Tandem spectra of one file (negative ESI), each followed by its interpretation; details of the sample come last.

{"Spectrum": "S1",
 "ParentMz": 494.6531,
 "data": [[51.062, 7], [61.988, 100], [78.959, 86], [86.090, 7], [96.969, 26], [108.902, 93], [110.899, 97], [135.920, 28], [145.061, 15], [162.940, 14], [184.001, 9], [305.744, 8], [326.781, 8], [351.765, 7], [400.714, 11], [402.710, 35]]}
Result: Reads as inorganic or metal-containing ion. Confidence 0.65.

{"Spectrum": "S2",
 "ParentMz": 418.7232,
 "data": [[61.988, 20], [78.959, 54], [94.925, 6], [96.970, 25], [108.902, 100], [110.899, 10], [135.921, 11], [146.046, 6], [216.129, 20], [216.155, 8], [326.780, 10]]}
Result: Reads as inorganic or metal-containing ion. Confidence 0.65.

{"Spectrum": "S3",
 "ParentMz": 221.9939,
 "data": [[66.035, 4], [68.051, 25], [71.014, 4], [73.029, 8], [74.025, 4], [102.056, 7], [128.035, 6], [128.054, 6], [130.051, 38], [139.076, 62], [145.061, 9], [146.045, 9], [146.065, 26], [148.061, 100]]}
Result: Fragments with one fitting formula: 73.029 C3H5O2-.

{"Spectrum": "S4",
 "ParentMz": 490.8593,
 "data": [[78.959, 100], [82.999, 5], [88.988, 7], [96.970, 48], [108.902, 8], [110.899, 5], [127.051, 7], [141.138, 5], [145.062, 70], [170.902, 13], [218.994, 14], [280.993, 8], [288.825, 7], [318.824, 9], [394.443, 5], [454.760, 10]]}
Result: Fragments with one fitting formula: 145.062 C5H9N2O3-, 127.051 C5H7N2O2-.

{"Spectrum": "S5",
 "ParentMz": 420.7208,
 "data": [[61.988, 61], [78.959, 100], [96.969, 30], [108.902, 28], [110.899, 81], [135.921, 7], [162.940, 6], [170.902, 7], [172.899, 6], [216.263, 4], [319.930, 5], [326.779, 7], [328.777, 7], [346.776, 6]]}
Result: Reads as inorganic or metal-containing ion. Confidence 0.65.

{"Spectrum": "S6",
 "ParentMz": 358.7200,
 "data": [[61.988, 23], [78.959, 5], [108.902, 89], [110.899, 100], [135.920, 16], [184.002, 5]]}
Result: Reads as inorganic or metal-containing ion. Confidence 0.65.

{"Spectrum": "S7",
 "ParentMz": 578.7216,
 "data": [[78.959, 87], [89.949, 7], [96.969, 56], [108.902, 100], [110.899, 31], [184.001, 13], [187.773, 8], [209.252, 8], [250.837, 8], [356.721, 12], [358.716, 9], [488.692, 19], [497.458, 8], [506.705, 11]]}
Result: Reads as inorganic or metal-containing ion. Confidence 0.65.

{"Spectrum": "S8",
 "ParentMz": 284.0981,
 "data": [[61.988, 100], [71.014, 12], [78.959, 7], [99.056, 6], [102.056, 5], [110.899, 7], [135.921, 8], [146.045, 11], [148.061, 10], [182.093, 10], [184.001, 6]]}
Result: Ranked ion formulas (unconfirmed): C9H18NO9-, score 0.80. If C9H18NO9-: fragments: 148.061 C5H10NO4-, 146.045 C5H8NO4-, 102.056 C4H8NO2-, 71.014 C3H3O2-.

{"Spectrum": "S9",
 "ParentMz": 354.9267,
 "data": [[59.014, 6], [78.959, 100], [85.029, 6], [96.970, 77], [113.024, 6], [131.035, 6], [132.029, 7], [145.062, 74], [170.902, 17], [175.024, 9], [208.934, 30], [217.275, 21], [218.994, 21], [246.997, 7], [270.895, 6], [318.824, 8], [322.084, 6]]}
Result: Fragments with one fitting formula: 145.062 C5H9N2O3-, 131.035 C5H7O4-, 113.024 C5H5O3-, 85.029 C4H5O2-, 59.014 C2H3O2-.

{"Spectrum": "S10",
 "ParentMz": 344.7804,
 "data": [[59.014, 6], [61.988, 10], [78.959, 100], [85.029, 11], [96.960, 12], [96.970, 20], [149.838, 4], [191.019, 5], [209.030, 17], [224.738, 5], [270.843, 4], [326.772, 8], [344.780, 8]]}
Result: Reads as inorganic or metal-containing ion. Confidence 0.65.

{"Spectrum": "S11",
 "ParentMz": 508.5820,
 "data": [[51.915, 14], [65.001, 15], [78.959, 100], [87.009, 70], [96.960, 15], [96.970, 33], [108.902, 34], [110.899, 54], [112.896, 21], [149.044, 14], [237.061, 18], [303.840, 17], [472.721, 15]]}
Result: Reads as inorganic or metal-containing ion. Confidence 0.65.

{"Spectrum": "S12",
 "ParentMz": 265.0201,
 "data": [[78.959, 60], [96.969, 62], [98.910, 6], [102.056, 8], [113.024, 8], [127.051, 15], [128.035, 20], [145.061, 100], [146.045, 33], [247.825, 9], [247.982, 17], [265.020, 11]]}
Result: No annotation.

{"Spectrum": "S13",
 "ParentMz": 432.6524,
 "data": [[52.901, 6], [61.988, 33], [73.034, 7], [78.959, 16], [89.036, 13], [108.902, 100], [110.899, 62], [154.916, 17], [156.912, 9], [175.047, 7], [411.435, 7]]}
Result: Reads as inorganic or metal-containing ion. Confidence 0.65.

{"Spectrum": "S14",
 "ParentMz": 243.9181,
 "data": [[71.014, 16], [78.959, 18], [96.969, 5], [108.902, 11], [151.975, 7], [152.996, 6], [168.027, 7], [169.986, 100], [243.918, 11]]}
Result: Reads as inorganic or metal-containing ion. Confidence 0.80.

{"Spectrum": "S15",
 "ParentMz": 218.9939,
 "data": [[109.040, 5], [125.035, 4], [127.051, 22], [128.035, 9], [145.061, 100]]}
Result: No annotation.

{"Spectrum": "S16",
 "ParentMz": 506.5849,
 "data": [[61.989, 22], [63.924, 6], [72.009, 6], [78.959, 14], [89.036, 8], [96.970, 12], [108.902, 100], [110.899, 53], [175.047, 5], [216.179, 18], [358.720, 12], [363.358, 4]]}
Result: Reads as inorganic or metal-containing ion. Confidence 0.65.

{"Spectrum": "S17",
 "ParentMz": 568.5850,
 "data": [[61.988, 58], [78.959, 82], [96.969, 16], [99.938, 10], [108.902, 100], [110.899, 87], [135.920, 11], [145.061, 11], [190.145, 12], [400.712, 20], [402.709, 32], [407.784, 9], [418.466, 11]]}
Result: Reads as inorganic or metal-containing ion. Confidence 0.65.

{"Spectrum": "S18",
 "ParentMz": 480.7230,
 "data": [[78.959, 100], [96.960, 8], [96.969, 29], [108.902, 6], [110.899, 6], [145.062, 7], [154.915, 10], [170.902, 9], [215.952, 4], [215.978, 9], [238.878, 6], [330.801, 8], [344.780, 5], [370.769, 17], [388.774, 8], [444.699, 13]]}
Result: Reads as inorganic or metal-containing ion. Confidence 0.65.

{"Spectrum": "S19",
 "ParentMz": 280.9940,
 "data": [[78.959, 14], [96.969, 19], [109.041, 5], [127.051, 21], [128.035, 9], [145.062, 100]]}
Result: Unassigned.
